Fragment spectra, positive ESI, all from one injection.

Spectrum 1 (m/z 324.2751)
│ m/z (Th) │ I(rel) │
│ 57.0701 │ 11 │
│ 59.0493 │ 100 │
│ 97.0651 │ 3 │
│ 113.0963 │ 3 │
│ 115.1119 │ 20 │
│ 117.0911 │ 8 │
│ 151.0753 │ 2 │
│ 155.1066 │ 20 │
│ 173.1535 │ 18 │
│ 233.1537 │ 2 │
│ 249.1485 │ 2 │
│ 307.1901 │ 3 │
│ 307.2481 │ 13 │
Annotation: Likely formula C16H34O5 ([M+NH4]+, ion C16H38NO5+). Likely class: Organooxygen compounds. (p = 0.96). It comes off at 461 s.
Fragment ions: 57.0701 C4H9+; 59.0493 C3H7O+; 115.1119 C7H15O+; 117.0911 C6H13O2+; 155.1066 C9H15O2+; 173.1535 C10H21O2+; 307.2481 C16H35O5+
Chance of each structure for C16H34O5 [M+NH4]+: CCCCOCC(C)OCC(C)OCC(C)OCC(C)O: 0.30; 3-[3-[3-(3-butoxypropoxy)propoxy]propoxy]propan-1-ol, CCCCOCCCOCCCOCCCOCCCO: 0.21; 2-[2-[2-(2-butoxypropoxy)propoxy]propoxy]propan-1-ol, CCCCOC(C)COC(C)COC(C)COC(C)CO: 0.07; other: 0.42

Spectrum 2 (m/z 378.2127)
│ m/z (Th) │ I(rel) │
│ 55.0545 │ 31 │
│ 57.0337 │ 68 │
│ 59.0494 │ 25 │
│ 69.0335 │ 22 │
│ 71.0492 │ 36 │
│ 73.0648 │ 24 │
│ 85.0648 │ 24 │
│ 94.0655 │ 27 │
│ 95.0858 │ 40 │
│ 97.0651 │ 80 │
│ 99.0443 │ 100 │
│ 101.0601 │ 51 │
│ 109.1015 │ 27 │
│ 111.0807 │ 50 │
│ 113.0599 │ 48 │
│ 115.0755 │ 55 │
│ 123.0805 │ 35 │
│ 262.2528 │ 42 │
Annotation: Best ion formula, uncertain: C17H32NO8+. (p = 0.77). It comes off at 468 s.
Fragment ions: 55.0545 C4H7+; 57.0337 C3H5O+; 59.0494 C3H7O+; 69.0335 C4H5O+; 71.0492 C4H7O+; 73.0648 C4H9O+; 85.0648 C5H9O+; 95.0858 C7H11+; 97.0651 C6H9O+; 99.0443 C5H7O2+; 101.0601 C5H9O2+; 109.1015 C8H13+; 111.0807 C7H11O+; 113.0599 C6H9O2+; 115.0755 C6H11O2+

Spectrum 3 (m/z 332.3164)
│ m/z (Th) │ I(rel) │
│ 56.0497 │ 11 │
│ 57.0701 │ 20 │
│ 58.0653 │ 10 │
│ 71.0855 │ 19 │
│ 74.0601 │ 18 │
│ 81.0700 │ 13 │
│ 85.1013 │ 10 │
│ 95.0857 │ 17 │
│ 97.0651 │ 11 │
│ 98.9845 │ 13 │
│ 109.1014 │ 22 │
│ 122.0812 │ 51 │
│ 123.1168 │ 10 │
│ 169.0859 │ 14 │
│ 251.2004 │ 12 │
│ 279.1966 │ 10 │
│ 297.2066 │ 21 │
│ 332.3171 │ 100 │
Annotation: Best ion formula, uncertain: C19H42NO3+. (p = 0.57). It comes off at 468 s.
Fragment ions: 56.0497 C3H6N+; 57.0701 C4H9+; 58.0653 C3H8N+; 71.0855 C5H11+; 74.0601 C3H8NO+; 81.0700 C6H9+; 85.1013 C6H13+; 95.0857 C7H11+; 97.0651 C6H9O+; 109.1014 C8H13+; 122.0812 C4H12NO3+; 123.1168 C9H15+; 332.3171 C19H42NO3+ precursor

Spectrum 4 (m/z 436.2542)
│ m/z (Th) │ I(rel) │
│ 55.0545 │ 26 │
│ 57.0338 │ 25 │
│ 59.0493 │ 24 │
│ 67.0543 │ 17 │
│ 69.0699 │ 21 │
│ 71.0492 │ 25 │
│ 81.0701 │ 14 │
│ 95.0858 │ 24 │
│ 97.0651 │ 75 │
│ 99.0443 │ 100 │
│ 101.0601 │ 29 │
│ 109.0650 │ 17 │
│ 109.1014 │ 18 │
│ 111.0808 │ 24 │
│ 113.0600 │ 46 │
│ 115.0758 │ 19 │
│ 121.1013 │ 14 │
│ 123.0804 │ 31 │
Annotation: Likely formula C20H34O9 ([M+NH4]+, ion C20H38NO9+). (p = 0.84). It comes off at 470 s.
Fragment ions: 55.0545 C4H7+; 57.0338 C3H5O+; 59.0493 C3H7O+; 67.0543 C5H7+; 69.0699 C5H9+; 71.0492 C4H7O+; 81.0701 C6H9+; 95.0858 C7H11+; 97.0651 C6H9O+; 99.0443 C5H7O2+; 101.0601 C5H9O2+; 109.0650 C7H9O+; 109.1014 C8H13+; 111.0808 C7H11O+; 113.0600 C6H9O2+; 115.0758 C6H11O2+

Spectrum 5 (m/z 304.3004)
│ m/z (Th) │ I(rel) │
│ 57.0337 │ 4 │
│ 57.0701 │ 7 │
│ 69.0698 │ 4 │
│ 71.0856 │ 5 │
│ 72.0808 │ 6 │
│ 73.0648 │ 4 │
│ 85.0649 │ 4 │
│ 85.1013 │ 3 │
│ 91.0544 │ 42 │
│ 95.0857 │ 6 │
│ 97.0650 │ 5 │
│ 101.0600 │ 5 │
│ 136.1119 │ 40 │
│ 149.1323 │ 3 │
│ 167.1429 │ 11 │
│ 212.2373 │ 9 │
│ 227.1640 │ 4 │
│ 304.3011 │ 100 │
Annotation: Best ion formula, uncertain: C21H38N+. (p = 0.84). It comes off at 470 s.
Fragment ions: 57.0701 C4H9+; 69.0698 C5H9+; 71.0856 C5H11+; 72.0808 C4H10N+; 85.1013 C6H13+; 91.0544 C7H7+; 95.0857 C7H11+; 136.1119 C9H14N+; 149.1323 C11H17+; 212.2373 C14H30N+; 304.3011 C21H38N+ precursor

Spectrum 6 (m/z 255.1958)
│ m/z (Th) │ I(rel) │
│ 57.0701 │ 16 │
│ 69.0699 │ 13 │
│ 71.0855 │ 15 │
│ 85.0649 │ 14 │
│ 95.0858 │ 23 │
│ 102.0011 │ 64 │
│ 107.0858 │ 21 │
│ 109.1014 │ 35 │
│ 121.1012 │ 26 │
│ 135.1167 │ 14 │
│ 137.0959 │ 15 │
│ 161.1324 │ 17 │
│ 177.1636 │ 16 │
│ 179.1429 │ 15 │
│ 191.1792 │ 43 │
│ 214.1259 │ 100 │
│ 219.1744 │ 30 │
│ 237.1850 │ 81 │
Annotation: Likely formula C15H26O3 ([M+H]+, ion C15H27O3+). (p = 0.81). It comes off at 471 s.
Fragment ions: 57.0701 C4H9+; 69.0699 C5H9+; 71.0855 C5H11+; 85.0649 C5H9O+; 95.0858 C7H11+; 107.0858 C8H11+; 109.1014 C8H13+; 135.1167 C10H15+; 137.0959 C9H13O+; 161.1324 C12H17+; 177.1636 C13H21+; 179.1429 C12H19O+; 191.1792 C14H23+; 219.1744 C15H23O+; 237.1850 C15H25O2+

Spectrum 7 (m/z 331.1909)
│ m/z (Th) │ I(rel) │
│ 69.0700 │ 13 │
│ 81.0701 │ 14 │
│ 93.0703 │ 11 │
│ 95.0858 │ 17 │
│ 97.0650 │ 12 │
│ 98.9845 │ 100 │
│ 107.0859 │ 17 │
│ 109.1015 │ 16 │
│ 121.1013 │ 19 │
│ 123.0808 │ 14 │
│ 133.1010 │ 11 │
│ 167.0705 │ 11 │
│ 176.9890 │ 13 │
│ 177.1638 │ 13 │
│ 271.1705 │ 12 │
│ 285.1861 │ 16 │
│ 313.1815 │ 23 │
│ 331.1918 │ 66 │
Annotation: Ion formula C20H27O4+; adduct and structure open. (p = 0.99). It comes off at 472 s.
Fragment ions: 69.0700 C5H9+; 81.0701 C6H9+; 93.0703 C7H9+; 95.0858 C7H11+; 97.0650 C6H9O+; 107.0859 C8H11+; 109.1015 C8H13+; 133.1010 C10H13+; 167.0705 C9H11O3+; 177.1638 C13H21+; 271.1705 C18H23O2+; 285.1861 C19H25O2+; 313.1815 C20H25O3+; 331.1918 C20H27O4+ precursor

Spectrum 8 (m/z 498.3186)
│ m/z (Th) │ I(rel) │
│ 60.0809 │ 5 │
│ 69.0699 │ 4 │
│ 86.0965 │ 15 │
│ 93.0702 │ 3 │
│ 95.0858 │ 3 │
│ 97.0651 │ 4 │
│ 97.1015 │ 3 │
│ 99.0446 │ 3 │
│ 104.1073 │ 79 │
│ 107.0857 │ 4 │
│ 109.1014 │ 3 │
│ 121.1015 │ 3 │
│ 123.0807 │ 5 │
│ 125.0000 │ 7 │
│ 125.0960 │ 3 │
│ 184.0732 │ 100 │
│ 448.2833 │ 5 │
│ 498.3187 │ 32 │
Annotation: A weak lead: LPC 15:0;O, C23H48NO8P, [M+H]+. (p = 0.85). It comes off at 472 s.
Fragment ions: 60.0809 C3H10N+; 86.0965 C5H12N+; 104.1073 C5H14NO+; 125.0000 C2H6O4P+; 184.0732 C5H15NO4P+; 448.2833 C22H43NO6P+; 498.3187 C23H49NO8P+ precursor

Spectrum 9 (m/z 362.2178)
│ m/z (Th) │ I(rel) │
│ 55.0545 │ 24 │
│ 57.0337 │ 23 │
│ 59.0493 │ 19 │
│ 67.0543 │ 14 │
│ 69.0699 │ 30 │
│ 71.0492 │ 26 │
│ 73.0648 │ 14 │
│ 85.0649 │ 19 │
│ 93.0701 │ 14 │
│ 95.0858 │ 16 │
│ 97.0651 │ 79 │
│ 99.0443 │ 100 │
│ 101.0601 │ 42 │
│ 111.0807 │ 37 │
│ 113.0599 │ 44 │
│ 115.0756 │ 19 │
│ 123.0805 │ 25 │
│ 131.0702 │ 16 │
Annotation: Likely formula C17H28O7 ([M+NH4]+, ion C17H32NO7+). (p = 0.74). It comes off at 474 s.
Fragment ions: 55.0545 C4H7+; 57.0337 C3H5O+; 59.0493 C3H7O+; 67.0543 C5H7+; 69.0699 C5H9+; 71.0492 C4H7O+; 73.0648 C4H9O+; 85.0649 C5H9O+; 93.0701 C7H9+; 95.0858 C7H11+; 97.0651 C6H9O+; 99.0443 C5H7O2+; 101.0601 C5H9O2+; 111.0807 C7H11O+; 113.0599 C6H9O2+; 115.0756 C6H11O2+; 131.0702 C6H11O3+

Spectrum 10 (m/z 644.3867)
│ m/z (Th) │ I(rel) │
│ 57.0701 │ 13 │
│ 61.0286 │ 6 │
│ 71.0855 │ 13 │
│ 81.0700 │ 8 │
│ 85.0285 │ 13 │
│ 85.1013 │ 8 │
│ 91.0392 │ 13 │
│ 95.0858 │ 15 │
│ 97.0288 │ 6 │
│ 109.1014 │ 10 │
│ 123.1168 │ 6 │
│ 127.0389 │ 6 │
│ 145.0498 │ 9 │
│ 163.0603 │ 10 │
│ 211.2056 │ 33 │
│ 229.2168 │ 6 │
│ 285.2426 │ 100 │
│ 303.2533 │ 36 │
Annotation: Best ion formula, uncertain: C29H58NO14+. It comes off at 474 s.
Fragment ions: 57.0701 C4H9+; 61.0286 C2H5O2+; 71.0855 C5H11+; 81.0700 C6H9+; 85.0285 C4H5O2+; 85.1013 C6H13+; 91.0392 C3H7O3+; 95.0858 C7H11+; 97.0288 C5H5O2+; 109.1014 C8H13+; 123.1168 C9H15+; 127.0389 C6H7O3+; 145.0498 C6H9O4+; 163.0603 C6H11O5+; 211.2056 C14H27O+; 229.2168 C14H29O2+; 285.2426 C17H33O3+; 303.2533 C17H35O4+

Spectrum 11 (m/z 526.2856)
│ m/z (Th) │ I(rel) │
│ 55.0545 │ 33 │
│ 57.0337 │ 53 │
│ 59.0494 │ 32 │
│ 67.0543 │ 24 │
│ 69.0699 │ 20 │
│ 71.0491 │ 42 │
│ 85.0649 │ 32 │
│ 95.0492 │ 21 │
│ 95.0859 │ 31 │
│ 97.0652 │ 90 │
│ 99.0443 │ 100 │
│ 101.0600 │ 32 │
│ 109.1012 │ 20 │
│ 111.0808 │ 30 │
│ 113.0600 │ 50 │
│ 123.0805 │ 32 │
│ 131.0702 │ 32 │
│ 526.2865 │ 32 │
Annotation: Best ion formula, uncertain: C23H44NO12+. (p = 0.56). It comes off at 480 s.
Fragment ions: 55.0545 C4H7+; 57.0337 C3H5O+; 59.0494 C3H7O+; 67.0543 C5H7+; 69.0699 C5H9+; 71.0491 C4H7O+; 85.0649 C5H9O+; 95.0492 C6H7O+; 95.0859 C7H11+; 97.0652 C6H9O+; 99.0443 C5H7O2+; 101.0600 C5H9O2+; 109.1012 C8H13+; 111.0808 C7H11O+; 113.0600 C6H9O2+; 131.0702 C6H11O3+; 526.2865 C23H44NO12+ precursor

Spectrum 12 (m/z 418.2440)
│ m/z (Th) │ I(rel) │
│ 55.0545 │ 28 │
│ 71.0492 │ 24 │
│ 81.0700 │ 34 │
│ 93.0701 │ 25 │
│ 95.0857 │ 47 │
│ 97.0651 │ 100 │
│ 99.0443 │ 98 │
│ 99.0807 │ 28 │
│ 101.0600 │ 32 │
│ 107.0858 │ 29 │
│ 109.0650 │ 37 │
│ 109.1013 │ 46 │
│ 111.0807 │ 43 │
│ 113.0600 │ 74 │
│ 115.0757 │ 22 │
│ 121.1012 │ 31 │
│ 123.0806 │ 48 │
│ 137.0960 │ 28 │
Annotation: Best ion formula, uncertain: C20H36NO8+. (p = 0.80). It comes off at 482 s.
Fragment ions: 55.0545 C4H7+; 71.0492 C4H7O+; 81.0700 C6H9+; 93.0701 C7H9+; 95.0857 C7H11+; 97.0651 C6H9O+; 99.0443 C5H7O2+; 99.0807 C6H11O+; 101.0600 C5H9O2+; 107.0858 C8H11+; 109.0650 C7H9O+; 109.1013 C8H13+; 111.0807 C7H11O+; 113.0600 C6H9O2+; 115.0757 C6H11O2+; 137.0960 C9H13O+

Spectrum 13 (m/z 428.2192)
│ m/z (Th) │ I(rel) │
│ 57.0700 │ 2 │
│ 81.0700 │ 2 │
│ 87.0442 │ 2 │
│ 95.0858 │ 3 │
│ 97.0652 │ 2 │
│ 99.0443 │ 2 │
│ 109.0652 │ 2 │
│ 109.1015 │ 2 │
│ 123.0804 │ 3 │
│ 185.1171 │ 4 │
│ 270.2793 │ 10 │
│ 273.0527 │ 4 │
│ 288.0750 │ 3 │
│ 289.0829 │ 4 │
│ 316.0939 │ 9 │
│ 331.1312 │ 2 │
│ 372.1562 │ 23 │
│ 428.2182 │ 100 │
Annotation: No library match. No formula scored well. Neutral losses: C4H8 to 372.1562. By mass alone: 109.1015 C8H13+, 109.0652 C7H9O+, 99.0443 C5H7O2+, 97.0652 C6H9O+, 95.0858 C7H11+, 87.0442 C4H7O2+, 81.0700 C6H9+, 57.0700 C4H9+. It comes off at 482 s.

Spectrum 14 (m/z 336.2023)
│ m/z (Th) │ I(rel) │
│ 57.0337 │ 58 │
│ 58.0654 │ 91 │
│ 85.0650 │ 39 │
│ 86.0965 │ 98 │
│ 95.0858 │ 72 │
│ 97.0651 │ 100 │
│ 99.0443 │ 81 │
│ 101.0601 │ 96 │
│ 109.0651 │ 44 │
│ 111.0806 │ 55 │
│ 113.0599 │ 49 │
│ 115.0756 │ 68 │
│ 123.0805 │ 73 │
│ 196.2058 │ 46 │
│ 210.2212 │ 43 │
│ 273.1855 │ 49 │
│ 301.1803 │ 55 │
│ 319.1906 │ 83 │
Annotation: Best ion formula, uncertain: C15H30NO7+. (p = 0.88). It comes off at 482 s.
Fragment ions: 57.0337 C3H5O+; 85.0650 C5H9O+; 95.0858 C7H11+; 97.0651 C6H9O+; 99.0443 C5H7O2+; 101.0601 C5H9O2+; 109.0651 C7H9O+; 111.0806 C7H11O+; 113.0599 C6H9O2+; 115.0756 C6H11O2+; 196.2058 C13H26N+

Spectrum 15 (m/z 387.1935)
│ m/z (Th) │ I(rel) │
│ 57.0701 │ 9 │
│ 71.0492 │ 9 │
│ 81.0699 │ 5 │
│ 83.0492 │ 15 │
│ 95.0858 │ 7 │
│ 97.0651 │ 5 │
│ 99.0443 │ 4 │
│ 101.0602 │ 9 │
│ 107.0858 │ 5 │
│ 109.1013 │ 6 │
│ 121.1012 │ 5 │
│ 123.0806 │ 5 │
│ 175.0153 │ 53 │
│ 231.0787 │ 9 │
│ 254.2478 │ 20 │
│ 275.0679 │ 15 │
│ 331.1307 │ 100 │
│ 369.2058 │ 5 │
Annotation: Likely formula C21H26N2O5 ([M+H]+, ion C21H27N2O5+). It comes off at 483 s.

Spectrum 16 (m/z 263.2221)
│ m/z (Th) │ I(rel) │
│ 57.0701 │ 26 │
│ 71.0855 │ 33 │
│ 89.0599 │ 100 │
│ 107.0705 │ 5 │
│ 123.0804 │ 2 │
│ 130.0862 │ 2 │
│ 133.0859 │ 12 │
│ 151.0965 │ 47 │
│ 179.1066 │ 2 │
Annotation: [M+H]+ of C14H30O4, probably 2-[2-(2-octoxyethoxy)ethoxy]ethanol, CCCCCCCCOCCOCCOCCO. Likely class: Organooxygen compounds. (p = 0.70). It comes off at 484 s.
Fragment ions: 57.0701 C4H9+; 71.0855 C5H11+; 107.0705 C4H11O3+; 151.0965 C6H15O4+
Chance of each structure for C14H30O4 [M+H]+: 2-[2-(2-octoxyethoxy)ethoxy]ethanol, CCCCCCCCOCCOCCOCCO: 0.70; 2-[2-[2-(2-ethylhexoxy)ethoxy]ethoxy]ethanol, CCCCC(CC)COCCOCCOCCO: 0.04; other: 0.26

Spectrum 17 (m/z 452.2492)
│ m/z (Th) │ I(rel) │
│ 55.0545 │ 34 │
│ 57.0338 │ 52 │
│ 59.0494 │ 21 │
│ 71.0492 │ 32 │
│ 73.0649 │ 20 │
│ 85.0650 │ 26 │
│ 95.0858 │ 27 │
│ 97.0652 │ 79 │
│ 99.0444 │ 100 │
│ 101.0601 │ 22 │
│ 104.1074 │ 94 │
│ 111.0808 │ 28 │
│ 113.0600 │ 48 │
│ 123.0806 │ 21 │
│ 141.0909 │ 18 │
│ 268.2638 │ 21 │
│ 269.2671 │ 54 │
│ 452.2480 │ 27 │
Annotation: Best ion formula, uncertain: C20H38NO10+. This ion alone may not settle the call. (p = 0.52). It comes off at 485 s.
Fragment ions: 55.0545 C4H7+; 57.0338 C3H5O+; 59.0494 C3H7O+; 71.0492 C4H7O+; 73.0649 C4H9O+; 85.0650 C5H9O+; 95.0858 C7H11+; 97.0652 C6H9O+; 99.0444 C5H7O2+; 101.0601 C5H9O2+; 111.0808 C7H11O+; 113.0600 C6H9O2+; 141.0909 C8H13O2+; 268.2638 C17H34NO+; 452.2480 C20H38NO10+ precursor

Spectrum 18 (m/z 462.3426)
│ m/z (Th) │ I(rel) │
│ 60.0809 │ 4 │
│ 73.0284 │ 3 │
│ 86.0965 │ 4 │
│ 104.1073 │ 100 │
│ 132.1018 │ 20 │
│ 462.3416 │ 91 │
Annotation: Tentatively LDGCC 14:0, CCCCCCCCCCCCCC(=O)OCC(O)COC(OCC[N+](C)(C)C)C(=O)[O-] or a related isomer (C24H47NO7, [M+H]+). (p = 0.63). It comes off at 486 s.
Fragment ions: 86.0965 C5H12N+; 104.1073 C5H14NO+; 132.1018 C6H14NO2+; 462.3416 C24H48NO7+ precursor
Chance of each structure for C24H47NO7 [M+H]+: LDGCC 14:0, CCCCCCCCCCCCCC(=O)OCC(O)COC(OCC[N+](C)(C)C)C(=O)[O-]: 0.63; other: 0.37

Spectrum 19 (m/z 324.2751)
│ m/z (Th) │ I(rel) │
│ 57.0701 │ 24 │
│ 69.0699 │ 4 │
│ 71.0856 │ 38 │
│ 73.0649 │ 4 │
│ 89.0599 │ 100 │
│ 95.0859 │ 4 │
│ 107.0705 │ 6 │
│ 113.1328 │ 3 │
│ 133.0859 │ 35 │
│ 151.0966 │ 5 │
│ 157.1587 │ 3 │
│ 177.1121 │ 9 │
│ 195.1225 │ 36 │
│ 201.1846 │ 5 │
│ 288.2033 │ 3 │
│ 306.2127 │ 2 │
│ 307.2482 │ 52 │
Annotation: Tentatively CCCCCCCCOCCOCCOCCOCCO (C16H34O5, [M+NH4]+). Likely class: Organooxygen compounds. (p = 0.69). It comes off at 488 s.
Fragment ions: 57.0701 C4H9+; 69.0699 C5H9+; 71.0856 C5H11+; 89.0599 C4H9O2+; 107.0705 C4H11O3+; 133.0859 C6H13O3+; 151.0966 C6H15O4+; 177.1121 C8H17O4+; 195.1225 C8H19O5+; 307.2482 C16H35O5+
Chance of each structure for C16H34O5 [M+NH4]+: CCCCCCCCOCCOCCOCCOCCO: 0.69; other: 0.31

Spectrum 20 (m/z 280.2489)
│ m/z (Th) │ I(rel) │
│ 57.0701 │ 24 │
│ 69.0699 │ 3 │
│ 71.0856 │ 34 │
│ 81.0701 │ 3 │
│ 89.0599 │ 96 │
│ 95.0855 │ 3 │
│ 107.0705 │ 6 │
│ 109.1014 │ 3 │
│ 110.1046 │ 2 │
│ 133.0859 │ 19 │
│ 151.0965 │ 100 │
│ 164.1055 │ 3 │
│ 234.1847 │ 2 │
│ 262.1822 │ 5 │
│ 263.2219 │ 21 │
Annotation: Tentatively 2-[2-(2-octoxyethoxy)ethoxy]ethanol, CCCCCCCCOCCOCCOCCO (C14H30O4, [M+NH4]+). Likely class: Organooxygen compounds. (p = 0.58). It comes off at 490 s.
Fragment ions: 57.0701 C4H9+; 71.0856 C5H11+; 107.0705 C4H11O3+; 151.0965 C6H15O4+; 263.2219 C14H31O4+
Chance of each structure for C14H30O4 [M+NH4]+: 2-[2-(2-octoxyethoxy)ethoxy]ethanol, CCCCCCCCOCCOCCOCCO: 0.58; 2-[2-[2-(2-ethylhexoxy)ethoxy]ethoxy]ethanol, CCCCC(CC)COCCOCCOCCO: 0.03; other: 0.39

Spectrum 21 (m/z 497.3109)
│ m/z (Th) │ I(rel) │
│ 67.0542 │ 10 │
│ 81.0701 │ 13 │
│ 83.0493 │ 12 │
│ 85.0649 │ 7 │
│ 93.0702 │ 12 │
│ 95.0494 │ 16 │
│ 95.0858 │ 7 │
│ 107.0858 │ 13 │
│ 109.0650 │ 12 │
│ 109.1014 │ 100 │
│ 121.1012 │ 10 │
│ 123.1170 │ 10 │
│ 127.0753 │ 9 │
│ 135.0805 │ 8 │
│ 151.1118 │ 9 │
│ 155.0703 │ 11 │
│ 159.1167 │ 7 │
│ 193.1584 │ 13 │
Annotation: Likely formula C27H44O8 ([M+H]+, ion C27H45O8+). (p = 0.84). It comes off at 492 s.
Fragment ions: 67.0542 C5H7+; 81.0701 C6H9+; 83.0493 C5H7O+; 85.0649 C5H9O+; 93.0702 C7H9+; 95.0494 C6H7O+; 95.0858 C7H11+; 107.0858 C8H11+; 109.0650 C7H9O+; 109.1014 C8H13+; 123.1170 C9H15+; 127.0753 C7H11O2+; 135.0805 C9H11O+; 151.1118 C10H15O+; 155.0703 C8H11O3+; 159.1167 C12H15+; 193.1584 C13H21O+

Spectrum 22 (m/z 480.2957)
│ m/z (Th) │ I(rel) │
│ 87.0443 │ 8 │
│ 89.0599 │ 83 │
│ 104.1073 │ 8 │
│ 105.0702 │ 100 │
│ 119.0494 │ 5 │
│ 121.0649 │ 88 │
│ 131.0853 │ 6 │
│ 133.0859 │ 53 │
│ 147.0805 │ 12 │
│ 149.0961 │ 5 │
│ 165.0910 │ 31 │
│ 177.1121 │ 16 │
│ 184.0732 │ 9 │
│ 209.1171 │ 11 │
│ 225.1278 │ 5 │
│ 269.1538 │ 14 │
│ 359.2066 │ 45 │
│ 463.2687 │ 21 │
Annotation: Likely formula C26H38O7 ([M+NH4]+, ion C26H42NO7+). (p = 0.86). It comes off at 494 s.
Fragment ions: 87.0443 C4H7O2+; 105.0702 C8H9+; 119.0494 C8H7O+; 121.0649 C8H9O+; 131.0853 C10H11+; 147.0805 C10H11O+; 149.0961 C10H13O+; 165.0910 C10H13O2+; 209.1171 C12H17O3+; 225.1278 C16H17O+; 359.2066 C18H31O7+; 463.2687 C26H39O7+

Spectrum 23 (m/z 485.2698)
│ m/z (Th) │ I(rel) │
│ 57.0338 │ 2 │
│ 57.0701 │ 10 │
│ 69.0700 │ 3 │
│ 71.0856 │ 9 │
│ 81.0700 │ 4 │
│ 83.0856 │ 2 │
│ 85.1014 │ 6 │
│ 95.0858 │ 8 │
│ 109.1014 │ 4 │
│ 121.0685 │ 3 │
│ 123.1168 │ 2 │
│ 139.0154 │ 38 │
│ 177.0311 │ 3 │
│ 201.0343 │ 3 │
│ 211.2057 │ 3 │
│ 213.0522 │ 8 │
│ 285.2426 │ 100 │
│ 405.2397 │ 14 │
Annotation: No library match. No formula scored well. By mass alone: 95.0858 C7H11+, 85.1014 C6H13+, 71.0856 C5H11+, 57.0701 C4H9+. It comes off at 495 s.

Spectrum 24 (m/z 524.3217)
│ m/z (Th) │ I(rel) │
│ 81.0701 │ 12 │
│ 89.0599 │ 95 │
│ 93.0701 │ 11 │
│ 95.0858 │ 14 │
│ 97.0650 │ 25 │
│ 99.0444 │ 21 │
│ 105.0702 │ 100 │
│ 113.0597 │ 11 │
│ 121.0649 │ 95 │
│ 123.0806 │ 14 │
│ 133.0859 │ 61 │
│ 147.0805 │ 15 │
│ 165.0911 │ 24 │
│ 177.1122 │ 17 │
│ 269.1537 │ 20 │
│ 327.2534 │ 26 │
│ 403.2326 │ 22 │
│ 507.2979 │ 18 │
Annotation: Best ion formula, uncertain: C28H46NO8+. (p = 0.57). It comes off at 498 s.
Fragment ions: 81.0701 C6H9+; 93.0701 C7H9+; 95.0858 C7H11+; 97.0650 C6H9O+; 99.0444 C5H7O2+; 105.0702 C8H9+; 113.0597 C6H9O2+; 121.0649 C8H9O+; 147.0805 C10H11O+; 165.0911 C10H13O2+; 269.1537 C18H21O2+; 327.2534 C19H35O4+; 403.2326 C20H35O8+; 507.2979 C28H43O8+

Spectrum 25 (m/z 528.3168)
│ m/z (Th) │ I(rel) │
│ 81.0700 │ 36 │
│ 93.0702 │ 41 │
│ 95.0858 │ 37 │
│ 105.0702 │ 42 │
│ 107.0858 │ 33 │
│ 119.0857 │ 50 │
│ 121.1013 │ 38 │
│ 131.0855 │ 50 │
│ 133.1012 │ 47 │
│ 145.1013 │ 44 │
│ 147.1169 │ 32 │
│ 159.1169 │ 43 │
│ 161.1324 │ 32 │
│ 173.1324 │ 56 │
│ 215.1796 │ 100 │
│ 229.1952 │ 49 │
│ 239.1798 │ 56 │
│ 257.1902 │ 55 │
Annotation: Best ion formula, uncertain: C27H46NO9+. (p = 0.60). It comes off at 499 s.
Fragment ions: 81.0700 C6H9+; 93.0702 C7H9+; 95.0858 C7H11+; 105.0702 C8H9+; 107.0858 C8H11+; 119.0857 C9H11+; 131.0855 C10H11+; 133.1012 C10H13+; 145.1013 C11H13+; 147.1169 C11H15+; 159.1169 C12H15+; 161.1324 C12H17+; 173.1324 C13H17+; 215.1796 C16H23+; 229.1952 C17H25+; 239.1798 C18H23+; 257.1902 C18H25O+

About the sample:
Source given for the study: environmental samples
Mass spectrometer: Q Exactive
Study design: An inter-laboratory comparison of LC-MS/MS analysis of a surface dissolved organic matter (DOM) sample from a pier seawater collection, extracted by solid phase extraction. The runs compare different sample amounts or elution preparations of the same DOM extract.
Preparation in this study: Seawater (200 L) filtered, acidified, solid phase extracted (PPL), eluted; analysed by LC-MS/MS in positive mode, data-dependent acquisition, Q Exactive.
Method: positive mode, MS2 DDA, Q Exactive
Extract: solid phase extraction (PPL)
Setting: pier surface seawater
Material: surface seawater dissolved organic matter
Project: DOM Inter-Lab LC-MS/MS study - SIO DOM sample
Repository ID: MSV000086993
